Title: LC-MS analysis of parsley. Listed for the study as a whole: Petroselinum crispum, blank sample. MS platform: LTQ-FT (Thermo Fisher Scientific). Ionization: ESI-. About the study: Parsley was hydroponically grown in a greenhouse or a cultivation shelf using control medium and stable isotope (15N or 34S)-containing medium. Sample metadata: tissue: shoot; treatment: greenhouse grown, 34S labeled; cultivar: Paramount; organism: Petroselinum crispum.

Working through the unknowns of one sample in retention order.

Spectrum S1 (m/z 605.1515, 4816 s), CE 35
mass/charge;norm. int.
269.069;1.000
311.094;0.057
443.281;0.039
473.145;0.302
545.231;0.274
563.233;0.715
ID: Tentative composition C28H29O15-.

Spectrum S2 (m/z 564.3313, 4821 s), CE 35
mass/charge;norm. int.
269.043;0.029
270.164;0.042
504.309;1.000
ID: Tentative composition C27H51NO9P-. (p = 0.88).
Peak assignments: 504.309 = C25H47NO7P-

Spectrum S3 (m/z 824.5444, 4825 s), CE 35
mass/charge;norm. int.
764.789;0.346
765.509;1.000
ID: Probably PC 36:5, C44H78NO8P, as [M+HCOO]-. (p = 0.72).
Peak assignments: 765.509 = C43H74O9P-

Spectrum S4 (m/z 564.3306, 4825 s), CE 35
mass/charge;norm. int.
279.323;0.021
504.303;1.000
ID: Tentative composition C27H51NO9P-. This scan alone may not settle the call. Much of the strong signal is not assigned to this ion.

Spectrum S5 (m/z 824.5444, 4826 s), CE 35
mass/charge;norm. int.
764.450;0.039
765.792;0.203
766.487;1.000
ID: Tentative composition C45H79NO10P-. Much of the strong signal is not assigned to this ion.

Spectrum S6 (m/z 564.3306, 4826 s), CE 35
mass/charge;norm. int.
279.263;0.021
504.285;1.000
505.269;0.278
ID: Tentative composition C27H51NO9P-. This scan alone may not settle the call. (p = 0.86).
Peak assignments: 504.285 = C25H45O8P-•

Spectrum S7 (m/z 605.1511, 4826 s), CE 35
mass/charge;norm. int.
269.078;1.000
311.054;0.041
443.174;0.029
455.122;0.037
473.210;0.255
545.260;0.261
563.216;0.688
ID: Tentative composition C28H29O15-. This scan alone may not settle the call. Much of the strong signal is not assigned to this ion.

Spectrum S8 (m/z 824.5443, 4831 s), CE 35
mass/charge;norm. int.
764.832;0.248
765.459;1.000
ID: Tentative composition C45H79NO10P-.

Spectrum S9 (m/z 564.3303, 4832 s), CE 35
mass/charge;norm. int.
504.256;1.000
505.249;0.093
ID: Tentative composition C27H51NO9P-. This scan alone may not settle the call. Much of the strong signal is not assigned to this ion.

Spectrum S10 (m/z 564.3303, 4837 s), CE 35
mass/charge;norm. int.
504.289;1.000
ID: Tentative composition C27H51NO9P-. This scan alone may not settle the call.

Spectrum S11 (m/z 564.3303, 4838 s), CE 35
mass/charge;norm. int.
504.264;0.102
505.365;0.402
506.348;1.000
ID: Tentative composition C27H51NO9P-. This scan alone may not settle the call.

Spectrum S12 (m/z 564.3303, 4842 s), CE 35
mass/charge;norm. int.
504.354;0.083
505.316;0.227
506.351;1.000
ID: Tentative composition C27H51NO9P-. This scan alone may not settle the call.

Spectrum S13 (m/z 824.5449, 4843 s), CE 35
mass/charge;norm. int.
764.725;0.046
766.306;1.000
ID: Tentative composition C45H79NO10P-. Much of the strong signal is not assigned to this ion.

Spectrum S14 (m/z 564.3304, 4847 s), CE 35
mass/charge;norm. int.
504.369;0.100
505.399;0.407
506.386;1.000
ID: Tentative composition C27H51NO9P-. This scan alone may not settle the call. Much of the strong signal is not assigned to this ion.

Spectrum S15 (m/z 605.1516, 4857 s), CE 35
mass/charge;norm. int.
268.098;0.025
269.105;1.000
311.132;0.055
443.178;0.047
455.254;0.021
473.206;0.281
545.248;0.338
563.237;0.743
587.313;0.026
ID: Tentative composition C28H29O15-. This scan alone may not settle the call. Much of the strong signal is not assigned to this ion.

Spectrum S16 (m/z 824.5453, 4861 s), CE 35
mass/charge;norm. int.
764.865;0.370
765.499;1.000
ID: Tentative composition C45H79NO10P-.

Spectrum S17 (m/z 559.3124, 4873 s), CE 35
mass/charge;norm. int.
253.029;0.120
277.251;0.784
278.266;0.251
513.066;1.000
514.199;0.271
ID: Tentative composition C28H47O11-. This scan alone may not settle the call. Much of the strong signal is not assigned to this ion.

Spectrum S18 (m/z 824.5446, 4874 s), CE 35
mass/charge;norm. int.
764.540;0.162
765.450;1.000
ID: Tentative composition C45H79NO10P-. Much of the strong signal is not assigned to this ion.

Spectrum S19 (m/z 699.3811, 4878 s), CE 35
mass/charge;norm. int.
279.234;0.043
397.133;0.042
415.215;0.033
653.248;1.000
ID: Tentative composition C32H59O16-. Much of the strong signal is not assigned to this ion.

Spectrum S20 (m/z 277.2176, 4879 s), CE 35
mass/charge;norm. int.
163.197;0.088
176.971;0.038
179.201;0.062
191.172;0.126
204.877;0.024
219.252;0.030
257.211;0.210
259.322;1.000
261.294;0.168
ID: Tentative composition C18H29O2-. This scan alone may not settle the call. Much of the strong signal is not assigned to this ion.

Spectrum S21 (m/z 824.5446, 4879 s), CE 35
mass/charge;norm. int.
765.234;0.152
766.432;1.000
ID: Tentative composition C45H79NO10P-. Much of the strong signal is not assigned to this ion.

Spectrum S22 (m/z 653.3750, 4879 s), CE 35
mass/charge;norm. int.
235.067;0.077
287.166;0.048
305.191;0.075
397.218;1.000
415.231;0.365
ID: Tentative composition C31H57O14-. This scan alone may not settle the call. Much of the strong signal is not assigned to this ion.

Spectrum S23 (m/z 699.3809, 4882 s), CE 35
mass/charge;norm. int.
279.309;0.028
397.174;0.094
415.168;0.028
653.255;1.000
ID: Tentative composition C32H59O16-. Another ion of the same compound would help confirm this. Much of the strong signal is not assigned to this ion.

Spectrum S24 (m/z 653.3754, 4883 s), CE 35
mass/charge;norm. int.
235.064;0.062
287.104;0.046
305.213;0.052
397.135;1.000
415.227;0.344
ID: Tentative composition C31H57O14-.
Peak assignments: 305.213 = C19H29O3-; 397.135 = C15H25O12-

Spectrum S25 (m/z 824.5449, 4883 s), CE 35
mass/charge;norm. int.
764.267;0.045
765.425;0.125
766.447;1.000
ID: Tentative composition C45H79NO10P-. Much of the strong signal is not assigned to this ion.

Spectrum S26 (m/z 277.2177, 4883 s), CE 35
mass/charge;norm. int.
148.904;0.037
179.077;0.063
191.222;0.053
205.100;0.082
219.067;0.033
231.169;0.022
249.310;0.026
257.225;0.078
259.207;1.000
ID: Ion C18H29O2-, likely [M-H]- of C18H30O2; structure open. (p = 0.81).
Peak assignments: 259.207 = C18H27O-

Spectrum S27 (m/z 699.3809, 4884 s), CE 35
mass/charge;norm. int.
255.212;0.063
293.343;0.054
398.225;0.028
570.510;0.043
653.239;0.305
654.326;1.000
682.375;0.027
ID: Tentative composition C32H59O16-. Another ion of the same compound would help confirm this. Much of the strong signal is not assigned to this ion.

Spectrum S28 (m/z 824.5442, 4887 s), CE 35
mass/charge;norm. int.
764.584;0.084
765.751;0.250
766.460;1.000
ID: Tentative composition C45H79NO10P-.

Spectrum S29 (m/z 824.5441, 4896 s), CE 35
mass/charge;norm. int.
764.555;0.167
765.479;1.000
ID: Tentative composition C45H79NO10P-. This scan alone may not settle the call. Much of the strong signal is not assigned to this ion.
